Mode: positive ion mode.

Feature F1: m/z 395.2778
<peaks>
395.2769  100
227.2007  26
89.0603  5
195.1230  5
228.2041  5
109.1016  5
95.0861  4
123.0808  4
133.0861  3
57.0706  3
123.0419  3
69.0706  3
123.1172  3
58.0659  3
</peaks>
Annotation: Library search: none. Formula: undetermined. Low-mass fragments fit 133.0861 C6H13O3+, 123.1172 C9H15+, 123.0808 C8H11O+, 109.1016 C8H13+, 95.0861 C7H11+, 89.0603 C4H9O2+, 69.0706 C5H9+, 58.0659 C3H8N+, 57.0706 C4H9+. Commonly read as 89.0603 (polyethylene glycol unit), though other structures fit. Retention time: 10.8 min.

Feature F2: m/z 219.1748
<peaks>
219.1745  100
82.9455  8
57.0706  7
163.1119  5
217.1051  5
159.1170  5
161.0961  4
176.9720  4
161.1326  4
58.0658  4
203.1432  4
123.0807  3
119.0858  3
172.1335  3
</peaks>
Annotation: Composition C15H23O+; not identified further. Confidence 0.99. Retention time: 10.6 min.
Annotated peaks: 219.1745 C15H23O+ (precursor); 203.1432 C14H19O+; 163.1119 C11H15O+; 161.1326 C12H17+; 161.0961 C11H13O+; 159.1170 C12H15+; 123.0807 C8H11O+; 119.0858 C9H11+; 57.0706 C4H9+

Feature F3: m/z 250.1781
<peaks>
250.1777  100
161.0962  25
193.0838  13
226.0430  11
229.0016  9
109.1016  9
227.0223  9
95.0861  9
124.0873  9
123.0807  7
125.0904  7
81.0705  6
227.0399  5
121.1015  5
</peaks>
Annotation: Composition C13H25NNaO2+; not identified further. This ion alone may not settle the call. Confidence 0.97. Retention time: 10.7 min.
Annotated peaks: 250.1777 C13H25NNaO2+ (precursor); 123.0807 C8H11O+; 121.1015 C9H13+; 109.1016 C8H13+; 95.0861 C7H11+; 81.0705 C6H9+

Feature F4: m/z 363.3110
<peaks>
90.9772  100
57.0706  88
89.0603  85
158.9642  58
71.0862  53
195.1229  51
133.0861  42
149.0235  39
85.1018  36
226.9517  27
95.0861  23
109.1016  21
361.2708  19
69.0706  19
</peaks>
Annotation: [M+H]+ of C20H42O5; a weak lead is 3,6,9,12-Tetraoxatetracosan-1-ol, CCCCCCCCCCCCOCCOCCOCCOCCO or something close to it. Class: Organooxygen compounds. Confidence 0.56. Retention time: 10.9 min.
Annotated peaks: 195.1229 C8H19O5+; 109.1016 C8H13+; 95.0861 C7H11+; 85.1018 C6H13+; 71.0862 C5H11+; 69.0706 C5H9+; 57.0706 C4H9+
Ranked candidates for C20H42O5 [M+H]+: 0.56 3,6,9,12-Tetraoxatetracosan-1-ol, CCCCCCCCCCCCOCCOCCOCCOCCO; 0.04 2-[2-[2-[2-(3-methylundecoxy)ethoxy]ethoxy]ethoxy]ethanol, CCCCCCCCC(C)CCOCCOCCOCCOCCO; 0.03 2-[2-[2-[2-(5-methylundecoxy)ethoxy]ethoxy]ethoxy]ethanol, CCCCCCC(C)CCCCOCCOCCOCCOCCO; 0.37 other

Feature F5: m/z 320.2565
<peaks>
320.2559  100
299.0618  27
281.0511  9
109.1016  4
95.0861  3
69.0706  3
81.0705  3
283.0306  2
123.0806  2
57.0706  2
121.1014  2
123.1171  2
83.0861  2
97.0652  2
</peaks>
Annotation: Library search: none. Formula: undetermined. Low-mass fragments fit 123.1171 C9H15+, 109.1016 C8H13+, 97.0652 C6H9O+, 95.0861 C7H11+, 83.0861 C6H11+, 81.0705 C6H9+, 69.0706 C5H9+, 57.0706 C4H9+. Retention time: 10.7 min.

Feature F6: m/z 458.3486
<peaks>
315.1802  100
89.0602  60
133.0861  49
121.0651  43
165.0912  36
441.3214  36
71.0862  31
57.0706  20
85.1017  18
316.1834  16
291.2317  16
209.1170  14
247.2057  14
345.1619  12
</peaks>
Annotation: [M+NH4]+ of C25H44O6; a weak lead is CCCCCCCCCc1ccc(OCCOCCOCCOCCOCCO)cc1 or something close to it. Confidence 0.51. Retention time: 11.0 min.
Annotated peaks: 441.3214 C25H45O6+; 315.1802 C16H27O6+; 247.2057 C17H27O+; 209.1170 C12H17O3+; 165.0912 C10H13O2+; 121.0651 C8H9O+; 85.1017 C6H13+; 71.0862 C5H11+; 57.0706 C4H9+
Ranked candidates for C25H44O6 [M+NH4]+: 0.28 CCCCCCC(C)(C)c1ccc(OCCOCCOCCOCCOCCO)cc1; 0.14 CCCCCCCCCc1ccc(OCCOCCOCCOCCOCCO)cc1; 0.58 other

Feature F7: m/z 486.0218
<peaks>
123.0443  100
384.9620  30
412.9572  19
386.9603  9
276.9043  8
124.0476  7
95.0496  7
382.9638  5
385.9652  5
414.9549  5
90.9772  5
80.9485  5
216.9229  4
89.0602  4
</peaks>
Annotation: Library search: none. Formula: undetermined. Low-mass fragments fit 123.0443 C7H7O2+, 95.0496 C6H7O+. Retention time: 10.7 min.

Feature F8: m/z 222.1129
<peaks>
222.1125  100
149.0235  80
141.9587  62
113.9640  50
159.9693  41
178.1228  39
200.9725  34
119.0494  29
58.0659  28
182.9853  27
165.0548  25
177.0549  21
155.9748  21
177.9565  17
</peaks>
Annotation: Best ion formula, uncertain: C12H16NO3+. This spectrum alone may not be enough to confirm it. Retention time: 10.6 min.

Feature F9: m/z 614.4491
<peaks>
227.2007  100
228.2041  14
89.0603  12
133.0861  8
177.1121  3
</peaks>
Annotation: [M+NH4]+ of C30H60O11; a weak lead is CCCCCCCCCCCC(=O)OCCOCCOCCOCCOCCOCCOCCOCCOCCO or something close to it. Class: Fatty Acyls. Confidence 0.61. Retention time: 10.8 min.
Annotated peaks: 227.2007 C14H27O2+; 133.0861 C6H13O3+; 89.0603 C4H9O2+
Ranked candidates for C30H60O11 [M+NH4]+: 0.61 CCCCCCCCCCCC(=O)OCCOCCOCCOCCOCCOCCOCCOCCOCCO; 0.39 other

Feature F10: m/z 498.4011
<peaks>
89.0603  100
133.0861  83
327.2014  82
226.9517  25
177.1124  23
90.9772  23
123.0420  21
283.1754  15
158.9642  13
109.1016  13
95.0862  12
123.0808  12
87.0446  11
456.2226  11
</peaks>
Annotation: Likely formula C25H52O8 ([M+NH4]+, ion C25H56NO8+). Class: Organooxygen compounds. Confidence 0.88. Retention time: 10.7 min.
Annotated peaks: 327.2014 C14H31O8+; 283.1754 C12H27O7+; 177.1124 C8H17O4+; 133.0861 C6H13O3+; 123.0808 C8H11O+; 109.1016 C8H13+; 95.0862 C7H11+; 89.0603 C4H9O2+; 87.0446 C4H7O2+
Ranked candidates for C25H52O8 [M+NH4]+: 0.10 CCCCCCCCCCCOCCOCCOCCOCCOCCOCCOCCO; 0.03 CCCCCCCCCC(C)OCCOCCOCCOCCOCCOCCOCCO (in silico); 0.87 other

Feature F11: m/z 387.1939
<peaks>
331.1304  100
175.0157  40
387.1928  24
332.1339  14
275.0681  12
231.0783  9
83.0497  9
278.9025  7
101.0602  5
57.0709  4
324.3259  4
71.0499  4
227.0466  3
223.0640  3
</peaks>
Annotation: Best ion formula, uncertain: C21H27N2O5+. Confidence 0.75. Retention time: 10.7 min.
Annotated peaks: 387.1928 C21H27N2O5+ (precursor); 331.1304 C17H19N2O5+; 275.0681 C13H11N2O5+; 231.0783 C12H11N2O3+; 101.0602 C5H9O2+; 83.0497 C5H7O+; 71.0499 C4H7O+; 57.0709 C4H9+

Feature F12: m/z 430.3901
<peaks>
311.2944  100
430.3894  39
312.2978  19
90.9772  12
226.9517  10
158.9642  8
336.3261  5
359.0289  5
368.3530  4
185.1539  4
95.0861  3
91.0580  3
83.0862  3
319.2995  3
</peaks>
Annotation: Composition C25H52NO4+; not identified further. Retention time: 10.8 min.

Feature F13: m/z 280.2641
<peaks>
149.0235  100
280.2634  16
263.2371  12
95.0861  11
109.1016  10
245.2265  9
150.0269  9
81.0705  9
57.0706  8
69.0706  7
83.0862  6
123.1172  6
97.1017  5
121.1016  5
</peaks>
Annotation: Composition C18H34NO+; not identified further. Much of the strong signal is not assigned to this ion. Retention time: 10.7 min.

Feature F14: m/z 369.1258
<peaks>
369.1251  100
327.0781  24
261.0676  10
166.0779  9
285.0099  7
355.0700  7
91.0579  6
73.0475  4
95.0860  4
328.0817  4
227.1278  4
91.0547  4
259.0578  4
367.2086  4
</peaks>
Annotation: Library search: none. Formula: undetermined. Precursor loses C3H6 to 327.0781. Low-mass fragments fit 95.0860 C7H11+, 91.0547 C7H7+. Commonly read as 91.0547 (benzyl or tropylium), though other structures fit. Retention time: 10.9 min.

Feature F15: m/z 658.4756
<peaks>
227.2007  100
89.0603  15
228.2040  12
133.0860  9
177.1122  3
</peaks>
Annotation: [M+NH4]+ of C32H64O12; a weak lead is CCCCCCCCCCCC(=O)OCCOCCOCCOCCOCCOCCOCCOCCOCCOCCO or something close to it. Confidence 0.69. Retention time: 10.8 min.
Annotated peaks: 227.2007 C14H27O2+; 133.0860 C6H13O3+; 89.0603 C4H9O2+
Ranked candidates for C32H64O12 [M+NH4]+: 0.69 CCCCCCCCCCCC(=O)OCCOCCOCCOCCOCCOCCOCCOCCOCCOCCO; 0.31 other

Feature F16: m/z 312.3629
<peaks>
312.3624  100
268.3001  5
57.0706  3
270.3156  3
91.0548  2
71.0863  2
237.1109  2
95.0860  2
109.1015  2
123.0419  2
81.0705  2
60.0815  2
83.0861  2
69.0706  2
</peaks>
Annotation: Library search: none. Tentative formulas, best first: C21H46N+ (score 0.69, explains 74%). Under C21H46N+: main product ions: 270.3156 C18H40N+, 268.3001 C18H38N+, 83.0861 C6H11+, 71.0863 C5H11+, 69.0706 C5H9+, 60.0815 C3H10N+, 57.0706 C4H9+. Precursor loses C3H6 to 270.3156. Retention time: 10.9 min.

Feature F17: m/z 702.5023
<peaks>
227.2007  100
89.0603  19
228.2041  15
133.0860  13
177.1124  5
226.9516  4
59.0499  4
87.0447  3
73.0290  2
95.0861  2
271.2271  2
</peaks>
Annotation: [M+NH4]+ of C34H68O13; probably CCCCCCCCCCCC(=O)OCCOCCOCCOCCOCCOCCOCCOCCOCCOCCOCCO or a near isomer. Confidence 0.74. Retention time: 10.8 min.
Annotated peaks: 227.2007 C14H27O2+; 177.1124 C8H17O4+; 133.0860 C6H13O3+; 89.0603 C4H9O2+; 59.0499 C3H7O+
Ranked candidates for C34H68O13 [M+NH4]+: 0.74 CCCCCCCCCCCC(=O)OCCOCCOCCOCCOCCOCCOCCOCCOCCOCCOCCO; 0.26 other

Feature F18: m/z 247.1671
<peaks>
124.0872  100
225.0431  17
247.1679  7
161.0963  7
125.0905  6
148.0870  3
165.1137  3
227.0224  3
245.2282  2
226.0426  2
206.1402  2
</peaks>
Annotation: Best ion formula, uncertain: C12H19N6+. This spectrum alone may not be enough to confirm it. Confidence 0.68. Retention time: 10.6 min.
Annotated peaks: 247.1679 C12H19N6+ (precursor); 124.0872 C6H10N3+

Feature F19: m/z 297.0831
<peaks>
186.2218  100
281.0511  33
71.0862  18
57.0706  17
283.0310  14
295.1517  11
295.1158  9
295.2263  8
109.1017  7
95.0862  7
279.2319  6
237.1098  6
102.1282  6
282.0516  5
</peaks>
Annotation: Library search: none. Formula: undetermined. Low-mass fragments fit 102.1282 C6H16N+, 95.0862 C7H11+, 71.0862 C5H11+, 57.0706 C4H9+. Retention time: 10.7 min.

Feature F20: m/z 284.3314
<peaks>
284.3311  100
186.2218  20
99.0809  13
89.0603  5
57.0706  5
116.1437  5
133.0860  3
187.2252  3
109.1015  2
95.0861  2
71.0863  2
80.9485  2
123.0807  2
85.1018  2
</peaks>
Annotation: Best ion formula, uncertain: C19H42N+. Confidence 0.76. Retention time: 10.9 min.
Annotated peaks: 284.3311 C19H42N+ (precursor); 186.2218 C12H28N+; 116.1437 C7H18N+; 85.1018 C6H13+; 71.0863 C5H11+; 57.0706 C4H9+

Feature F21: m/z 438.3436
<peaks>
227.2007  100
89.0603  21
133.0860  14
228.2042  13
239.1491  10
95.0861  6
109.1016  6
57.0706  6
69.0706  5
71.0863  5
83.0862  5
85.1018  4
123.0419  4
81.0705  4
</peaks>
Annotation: Likely formula C22H44O7 ([M+NH4]+, ion C22H48NO7+). Confidence 0.84. Retention time: 10.9 min.
Annotated peaks: 239.1491 C10H23O6+; 227.2007 C14H27O2+; 133.0860 C6H13O3+; 109.1016 C8H13+; 95.0861 C7H11+; 89.0603 C4H9O2+; 85.1018 C6H13+; 83.0862 C6H11+; 71.0863 C5H11+; 69.0706 C5H9+; 57.0706 C4H9+
Ranked candidates for C22H44O7 [M+NH4]+: 0.51 CCCCCCCCCCCC(=O)OCCOCCOCCOCCOCCO; 0.49 other

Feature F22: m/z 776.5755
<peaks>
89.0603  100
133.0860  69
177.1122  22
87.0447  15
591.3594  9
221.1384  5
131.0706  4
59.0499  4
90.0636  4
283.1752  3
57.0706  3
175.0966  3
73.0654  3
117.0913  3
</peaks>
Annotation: Best ion formula, uncertain: C38H82NO14+. Class: Organooxygen compounds. Confidence 0.50. Retention time: 11.0 min.
Annotated peaks: 591.3594 C26H55O14+; 221.1384 C10H21O5+; 177.1122 C8H17O4+; 133.0860 C6H13O3+; 131.0706 C6H11O3+; 89.0603 C4H9O2+; 87.0447 C4H7O2+; 59.0499 C3H7O+
Ranked candidates for C38H78O14 [M+NH4]+: 0.42 CCCCCCCCCCCCOCCOCCOCCOCCOCCOCCOCCOCCOCCOCCOCCOCCOCCO; 0.58 other

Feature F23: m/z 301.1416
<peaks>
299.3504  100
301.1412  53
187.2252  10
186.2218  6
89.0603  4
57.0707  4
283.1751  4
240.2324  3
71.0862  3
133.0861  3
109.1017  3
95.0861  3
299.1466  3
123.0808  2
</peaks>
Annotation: Composition C16H22NaO4+; not identified further. This ion alone may not settle the call. Much of the strong signal is not assigned to this ion. Retention time: 10.6 min.

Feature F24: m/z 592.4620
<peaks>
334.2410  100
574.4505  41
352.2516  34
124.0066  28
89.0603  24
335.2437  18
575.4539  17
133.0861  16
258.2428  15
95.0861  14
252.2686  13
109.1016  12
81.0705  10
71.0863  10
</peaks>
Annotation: Composition C32H66NO6S+; not identified further. Class: Fatty Acyls. Confidence 1.00. Retention time: 10.9 min.
Annotated peaks: 574.4505 C32H64NO5S+; 352.2516 C17H38NO4S+; 258.2428 C15H32NO2+; 252.2686 C17H34N+; 124.0066 C2H6NO3S+; 109.1016 C8H13+; 95.0861 C7H11+; 81.0705 C6H9+; 71.0863 C5H11+

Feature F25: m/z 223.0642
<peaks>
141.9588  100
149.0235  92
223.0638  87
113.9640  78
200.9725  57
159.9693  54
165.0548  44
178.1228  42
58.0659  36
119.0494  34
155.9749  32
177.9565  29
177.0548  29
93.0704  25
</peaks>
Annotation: Reads as inorganic or metal-containing ion. Confidence 0.80. Retention time: 10.7 min.

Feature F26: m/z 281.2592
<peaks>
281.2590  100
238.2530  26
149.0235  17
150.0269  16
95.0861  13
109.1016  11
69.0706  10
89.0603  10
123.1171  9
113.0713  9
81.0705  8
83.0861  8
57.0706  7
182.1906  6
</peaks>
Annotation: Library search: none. Formula: undetermined. Precursor loses HNCO to 238.2530. Low-mass fragments fit 123.1171 C9H15+, 113.0713 C5H9N2O+, 109.1016 C8H13+, 95.0861 C7H11+, 83.0861 C6H11+, 81.0705 C6H9+, 69.0706 C5H9+, 57.0706 C4H9+. Retention time: 10.9 min.

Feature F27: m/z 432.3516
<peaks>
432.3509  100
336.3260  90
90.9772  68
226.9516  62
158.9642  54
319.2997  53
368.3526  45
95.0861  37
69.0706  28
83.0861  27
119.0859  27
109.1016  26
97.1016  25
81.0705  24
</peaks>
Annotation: Best ion formula, uncertain: C24H50NO3S+. Confidence 0.58. Retention time: 10.9 min.
Annotated peaks: 432.3509 C24H50NO3S+ (precursor); 368.3526 C23H46NO2+; 319.2997 C22H39O+; 119.0859 C9H11+; 109.1016 C8H13+; 97.1016 C7H13+; 95.0861 C7H11+; 83.0861 C6H11+; 81.0705 C6H9+; 69.0706 C5H9+

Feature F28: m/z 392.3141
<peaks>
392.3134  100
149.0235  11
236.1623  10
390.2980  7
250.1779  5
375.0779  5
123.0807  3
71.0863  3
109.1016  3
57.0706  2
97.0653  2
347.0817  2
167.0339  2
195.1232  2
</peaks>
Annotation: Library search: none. Formula: undetermined. Low-mass fragments fit 123.0807 C8H11O+, 109.1016 C8H13+, 97.0653 C6H9O+, 71.0863 C5H11+, 57.0706 C4H9+. Retention time: 10.6 min.

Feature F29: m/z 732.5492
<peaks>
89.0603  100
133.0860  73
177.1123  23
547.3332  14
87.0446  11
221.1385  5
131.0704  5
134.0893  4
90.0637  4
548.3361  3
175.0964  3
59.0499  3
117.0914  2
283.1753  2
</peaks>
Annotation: [M+NH4]+ of C36H74O13; a weak lead is CCCCCCCCCCCCOCCOCCOCCOCCOCCOCCOCCOCCOCCOCCOCCOCCO or something close to it. Confidence 0.53. Retention time: 11.0 min.
Annotated peaks: 547.3332 C24H51O13+; 221.1385 C10H21O5+; 177.1123 C8H17O4+; 133.0860 C6H13O3+; 131.0704 C6H11O3+; 89.0603 C4H9O2+; 87.0446 C4H7O2+
Ranked candidates for C36H74O13 [M+NH4]+: 0.53 CCCCCCCCCCCCOCCOCCOCCOCCOCCOCCOCCOCCOCCOCCOCCOCCO; 0.47 other

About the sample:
Instrument: Q Exactive HF-X
Run type: blank
Method: positive mode, MS2, Q Exactive HF-X
Study: DOM Interlab-LCMS 2021 - lab 18
Keywords: DOM, Interlab LCMS
